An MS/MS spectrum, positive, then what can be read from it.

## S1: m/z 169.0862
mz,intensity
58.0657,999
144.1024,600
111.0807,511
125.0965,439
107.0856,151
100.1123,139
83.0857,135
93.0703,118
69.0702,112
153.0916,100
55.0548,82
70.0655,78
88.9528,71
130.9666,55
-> Ion formula probably C9H13O3+. A better scan would help confirm this. Some main peaks are unassigned, so the spectrum may be mixed. RT = 64 s

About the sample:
Source: Homo sapiens
Mass spectrometer: Q Exactive
Run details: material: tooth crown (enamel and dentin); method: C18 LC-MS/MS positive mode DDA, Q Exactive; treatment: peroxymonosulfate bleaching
Data set: phase 3 300 human teeth samples
Keywords: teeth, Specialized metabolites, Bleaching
